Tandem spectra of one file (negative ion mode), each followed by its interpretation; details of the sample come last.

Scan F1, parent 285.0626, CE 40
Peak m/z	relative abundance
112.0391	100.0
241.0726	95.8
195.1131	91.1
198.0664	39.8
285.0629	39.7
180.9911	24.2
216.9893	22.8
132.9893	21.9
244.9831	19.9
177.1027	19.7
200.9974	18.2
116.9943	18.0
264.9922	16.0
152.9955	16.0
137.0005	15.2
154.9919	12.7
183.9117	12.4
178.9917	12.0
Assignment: Neutral losses: CO2 to 241.0726. The spectrum may be mixed. RT 5.6 min.

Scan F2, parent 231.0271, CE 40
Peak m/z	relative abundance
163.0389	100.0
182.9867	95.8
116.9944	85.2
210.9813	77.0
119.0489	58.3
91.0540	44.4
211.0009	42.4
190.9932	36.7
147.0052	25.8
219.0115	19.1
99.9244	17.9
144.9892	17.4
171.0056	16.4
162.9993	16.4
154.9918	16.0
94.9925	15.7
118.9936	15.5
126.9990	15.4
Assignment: Tentative composition C10H8NaO5-. Another ion of the same compound would help confirm this. The spectrum may be mixed. RT 5.6 min.

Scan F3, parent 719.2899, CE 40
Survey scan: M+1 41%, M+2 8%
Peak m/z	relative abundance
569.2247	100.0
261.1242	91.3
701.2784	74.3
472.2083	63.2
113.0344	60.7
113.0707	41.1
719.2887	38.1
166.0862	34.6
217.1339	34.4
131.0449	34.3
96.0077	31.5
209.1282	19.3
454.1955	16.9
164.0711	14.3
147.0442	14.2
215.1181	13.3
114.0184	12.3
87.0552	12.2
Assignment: Neutral losses: H2O to 701.2784. RT 5.7 min.

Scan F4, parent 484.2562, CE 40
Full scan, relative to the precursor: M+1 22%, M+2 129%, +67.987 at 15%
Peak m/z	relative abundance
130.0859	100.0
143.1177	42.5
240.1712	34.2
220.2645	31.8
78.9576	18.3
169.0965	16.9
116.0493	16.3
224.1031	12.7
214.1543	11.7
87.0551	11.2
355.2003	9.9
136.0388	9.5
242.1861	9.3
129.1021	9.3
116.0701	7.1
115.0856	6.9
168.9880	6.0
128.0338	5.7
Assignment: No annotation. RT 5.7 min.

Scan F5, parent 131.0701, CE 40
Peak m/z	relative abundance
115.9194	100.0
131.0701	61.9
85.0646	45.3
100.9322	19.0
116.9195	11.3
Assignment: Tentative composition C6H11O3-. This spectrum alone may not be enough to confirm it. Much of the strong signal is not assigned to this ion. The spectrum may be mixed. RT 5.7 min.

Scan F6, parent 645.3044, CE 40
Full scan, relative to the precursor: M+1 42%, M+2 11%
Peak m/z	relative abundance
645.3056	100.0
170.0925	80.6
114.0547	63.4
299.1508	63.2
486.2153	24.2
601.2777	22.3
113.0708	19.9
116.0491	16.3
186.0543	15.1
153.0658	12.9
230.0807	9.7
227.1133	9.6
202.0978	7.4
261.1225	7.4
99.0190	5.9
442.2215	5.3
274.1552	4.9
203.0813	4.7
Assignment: Unassigned. RT 5.7 min.

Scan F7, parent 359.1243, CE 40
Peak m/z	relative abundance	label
315.1343	100.0	C17H19N2O4- loss of CO2
359.1226	56.2	precursor
243.1138	33.1	C14H15N2O2-
146.0600	20.7	C9H8NO-
115.9195	20.5
342.9612	18.4
271.1447	15.4	C16H19N2O2- loss of C2O4
219.8046	15.2
268.9419	14.2
150.0914	13.9	C9H12NO-
166.9921	12.6
215.1183	12.5	C13H15N2O-
241.0982	10.8	C14H13N2O2-
254.9869	10.8
148.0758	10.3	C9H10NO-
186.9987	9.9	C5H3N2O6-
207.0052	9.1
116.9945	8.8	C2HN2O4-
Assignment: Tentative composition C18H19N2O6-. The spectrum may be mixed. RT 5.8 min.
Possible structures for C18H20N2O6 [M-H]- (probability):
- 15% 3-Methoxytyramine BX, COc1cc(CCN=CC=C2C=C(C(=O)O)NC(C(=O)O)C2)ccc1O
- 8% O=C(O)C(NCCNC(C(=O)O)c1ccccc1O)c1ccc(O)cc1
- 77% something else

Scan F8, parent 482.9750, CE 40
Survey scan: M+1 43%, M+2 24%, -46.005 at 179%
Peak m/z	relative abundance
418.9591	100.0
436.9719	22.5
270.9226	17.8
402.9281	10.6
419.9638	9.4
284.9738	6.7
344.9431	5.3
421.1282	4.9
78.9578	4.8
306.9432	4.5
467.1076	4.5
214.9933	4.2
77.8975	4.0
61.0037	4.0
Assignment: Reads as inorganic or metal-containing ion. RT 5.8 min.

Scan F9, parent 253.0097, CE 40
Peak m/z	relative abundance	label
232.9825	100.0
116.9945	45.7	C5F3-
116.9272	45.0
204.9891	38.4	C6F7- loss of CH4O2
166.9913	36.2	C6F5- loss of CH4F2O2
169.0072	35.4	C6H2F5- loss of CH2F2O2
212.9967	27.7
128.9943	17.9
149.0007	16.0	C6HF4-
233.0032	15.5	C7H3F6O2- loss of HF
164.9957	15.0	C6HF4O- loss of CH3F3O
192.9908	14.5
185.0015	11.7	C6H2F5O- loss of CH2F2O
118.9937	9.8	C4HF2O2-
189.0138	9.7	C6H3F6- loss of CHFO2
92.9942	9.3	C3F3-
87.0076	9.3
96.9584	9.0
Assignment: Composition C7H4F7O2-; not identified further. The spectrum may be mixed. RT 5.8 min.

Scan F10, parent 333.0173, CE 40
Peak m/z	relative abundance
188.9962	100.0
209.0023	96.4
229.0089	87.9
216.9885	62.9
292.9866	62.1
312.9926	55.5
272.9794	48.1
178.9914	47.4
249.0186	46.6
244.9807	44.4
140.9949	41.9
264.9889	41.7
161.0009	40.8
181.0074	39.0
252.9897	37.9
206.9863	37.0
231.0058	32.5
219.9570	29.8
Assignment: Probably not a sample metabolite as such: cobalt adduct ion, CoC7H18N2O7S-. The spectrum may be mixed. RT 6.0 min.

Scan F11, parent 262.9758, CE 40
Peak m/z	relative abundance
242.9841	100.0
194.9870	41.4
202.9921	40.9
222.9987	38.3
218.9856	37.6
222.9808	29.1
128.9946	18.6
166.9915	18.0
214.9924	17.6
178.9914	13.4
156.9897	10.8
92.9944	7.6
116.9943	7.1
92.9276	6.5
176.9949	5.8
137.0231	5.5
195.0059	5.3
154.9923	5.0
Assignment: Tentative composition C8HF5NaO3-. Another ion of the same compound would help confirm this. The spectrum may be mixed. RT 6.0 min.

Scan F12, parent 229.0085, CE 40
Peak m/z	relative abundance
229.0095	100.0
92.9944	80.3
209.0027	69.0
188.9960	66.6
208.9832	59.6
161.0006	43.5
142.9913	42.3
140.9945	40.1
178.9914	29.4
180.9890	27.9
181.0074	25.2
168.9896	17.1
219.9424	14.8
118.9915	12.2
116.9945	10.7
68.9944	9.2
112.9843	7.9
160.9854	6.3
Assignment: Tentative composition C7H5N2O7-. Another ion of the same compound would help confirm this. The spectrum may be mixed. RT 6.1 min.

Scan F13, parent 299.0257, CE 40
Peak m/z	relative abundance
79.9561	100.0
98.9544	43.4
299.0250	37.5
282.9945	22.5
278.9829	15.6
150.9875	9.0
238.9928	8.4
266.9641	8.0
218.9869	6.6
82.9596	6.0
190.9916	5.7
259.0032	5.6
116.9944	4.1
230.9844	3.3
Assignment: Tentative formulas, best first: C12H12ClN2O3S-, score 0.10. The spectrum may be mixed. RT 6.1 min.

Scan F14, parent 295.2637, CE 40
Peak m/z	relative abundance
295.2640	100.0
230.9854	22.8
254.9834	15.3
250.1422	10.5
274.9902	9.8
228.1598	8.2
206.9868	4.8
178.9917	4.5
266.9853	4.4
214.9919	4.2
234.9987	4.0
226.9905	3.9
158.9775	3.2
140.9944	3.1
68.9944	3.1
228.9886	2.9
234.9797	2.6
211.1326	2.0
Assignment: Likely formula C19H36O2 ([M-H]-, ion C19H35O2-). The spectrum may be mixed. RT 6.1 min.

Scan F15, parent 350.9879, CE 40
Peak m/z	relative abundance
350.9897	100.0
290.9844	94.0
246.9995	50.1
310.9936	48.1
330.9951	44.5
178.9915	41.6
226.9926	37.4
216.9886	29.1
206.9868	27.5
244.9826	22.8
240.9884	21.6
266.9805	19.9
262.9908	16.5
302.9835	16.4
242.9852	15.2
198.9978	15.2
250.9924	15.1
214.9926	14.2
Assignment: Unassigned. The spectrum may be mixed. RT 6.2 min.

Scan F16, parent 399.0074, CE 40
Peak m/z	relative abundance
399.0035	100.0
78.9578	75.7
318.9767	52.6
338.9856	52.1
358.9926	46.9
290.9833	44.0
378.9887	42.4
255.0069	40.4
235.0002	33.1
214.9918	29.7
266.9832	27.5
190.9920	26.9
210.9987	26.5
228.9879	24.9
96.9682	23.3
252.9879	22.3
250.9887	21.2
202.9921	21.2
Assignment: Neutral losses: C2H4O2 to 338.9856. Tentative formulas, best first: C11H16N2O8PS2-, score 0.38. The spectrum may be mixed. RT 6.2 min.

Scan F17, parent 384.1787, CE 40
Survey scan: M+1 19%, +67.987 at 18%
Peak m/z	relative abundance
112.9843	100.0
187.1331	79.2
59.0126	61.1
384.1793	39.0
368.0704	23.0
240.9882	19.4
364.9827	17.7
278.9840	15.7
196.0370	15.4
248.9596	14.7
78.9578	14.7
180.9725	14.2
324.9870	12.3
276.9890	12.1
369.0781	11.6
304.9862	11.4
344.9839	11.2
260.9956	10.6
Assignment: Composition C15H31NO8P-; not identified further. RT 6.4 min.

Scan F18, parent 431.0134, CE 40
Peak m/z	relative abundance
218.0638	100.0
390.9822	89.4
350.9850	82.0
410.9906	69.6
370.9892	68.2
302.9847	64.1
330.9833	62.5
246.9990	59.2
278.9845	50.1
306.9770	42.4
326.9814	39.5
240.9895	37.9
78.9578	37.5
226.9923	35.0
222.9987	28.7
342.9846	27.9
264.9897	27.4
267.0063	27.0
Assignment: Neutral losses: C2H4O2 to 370.9892. Tentative formulas, best first: C16H16ClN2O6S2-, score 0.33. The spectrum may be mixed. RT 6.4 min.

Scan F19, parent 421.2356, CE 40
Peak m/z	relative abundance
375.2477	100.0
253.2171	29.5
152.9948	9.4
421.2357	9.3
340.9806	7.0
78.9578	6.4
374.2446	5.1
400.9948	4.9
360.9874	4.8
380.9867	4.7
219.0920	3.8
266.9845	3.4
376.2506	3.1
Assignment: Tentative composition C20H38O7P-. Much of the strong signal is not assigned to this ion. The spectrum may be mixed. RT 6.4 min.

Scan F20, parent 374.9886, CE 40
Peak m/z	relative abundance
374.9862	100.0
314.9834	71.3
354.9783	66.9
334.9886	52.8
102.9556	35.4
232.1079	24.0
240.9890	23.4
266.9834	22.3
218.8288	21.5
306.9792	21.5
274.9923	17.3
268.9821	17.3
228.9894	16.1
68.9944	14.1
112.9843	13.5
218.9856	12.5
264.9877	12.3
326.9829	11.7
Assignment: Unassigned. The spectrum may be mixed. RT 6.5 min.

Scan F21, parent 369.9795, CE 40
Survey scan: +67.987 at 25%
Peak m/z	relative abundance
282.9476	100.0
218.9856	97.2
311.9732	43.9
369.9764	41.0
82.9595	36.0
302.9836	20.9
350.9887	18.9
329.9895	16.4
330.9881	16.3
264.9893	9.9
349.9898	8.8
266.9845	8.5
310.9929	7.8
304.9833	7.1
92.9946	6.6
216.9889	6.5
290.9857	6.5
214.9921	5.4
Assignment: Tentative formulas, best first: C14H9ClNO7S-, score 0.14. RT 6.7 min.

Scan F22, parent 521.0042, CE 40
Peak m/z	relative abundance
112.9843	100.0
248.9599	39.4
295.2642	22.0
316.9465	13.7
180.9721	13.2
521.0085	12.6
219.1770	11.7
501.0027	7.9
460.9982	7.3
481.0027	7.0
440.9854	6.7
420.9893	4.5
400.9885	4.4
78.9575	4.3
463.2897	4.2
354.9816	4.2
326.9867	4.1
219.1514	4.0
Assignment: Reads as inorganic or metal-containing ion. The spectrum may be mixed. RT 6.7 min.

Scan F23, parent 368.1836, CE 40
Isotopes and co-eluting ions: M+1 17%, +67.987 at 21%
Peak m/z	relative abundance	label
171.1380	100.0	C10H19O2-
328.9804	24.2
348.9884	17.1
368.1838	15.1	precursor
288.9892	7.4
252.9894	6.2
307.9846	5.0
164.9262	4.4
308.9945	4.1
302.9854	3.9
280.9838	3.8
240.9883	3.8
278.9865	3.5
78.9578	3.4
172.1415	3.4
216.9883	3.3
340.9815	3.2
Assignment: Tentatively the lipid LPE 10:0 (C15H32NO7P, [M-H]-). RT 6.8 min.

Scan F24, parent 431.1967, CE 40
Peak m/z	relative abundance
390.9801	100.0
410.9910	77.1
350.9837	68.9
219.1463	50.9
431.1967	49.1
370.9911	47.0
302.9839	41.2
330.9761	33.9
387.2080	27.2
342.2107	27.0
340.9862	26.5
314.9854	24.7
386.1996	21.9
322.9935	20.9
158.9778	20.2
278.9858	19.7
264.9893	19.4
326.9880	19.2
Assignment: Composition C18H37ClO7P-; not identified further. Another ion of the same compound would help confirm this. Much of the strong signal is not assigned to this ion. The spectrum may be mixed. RT 6.8 min.

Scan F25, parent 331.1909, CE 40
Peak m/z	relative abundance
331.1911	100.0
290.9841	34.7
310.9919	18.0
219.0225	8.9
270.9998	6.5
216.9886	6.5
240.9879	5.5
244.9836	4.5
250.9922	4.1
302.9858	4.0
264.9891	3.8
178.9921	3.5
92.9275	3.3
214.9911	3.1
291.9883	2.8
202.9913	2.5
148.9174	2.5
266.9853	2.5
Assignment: Tentative composition C20H27O4-. The spectrum may be mixed. RT 6.8 min.

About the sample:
Organism or sample type: Edwardsiella tarda
Instrument: Agilent 6470A
Material: Bacterial cells
Time: 5 h
Treatment: control (no arginine)
Medium: M9 minimal medium
Strain: ATCC 15947
Run details: chromatography: Normal phase; Agilent ZORBAX Eclipse Plus C18 (100 x 2.1 mm, 3.5 µm)
Data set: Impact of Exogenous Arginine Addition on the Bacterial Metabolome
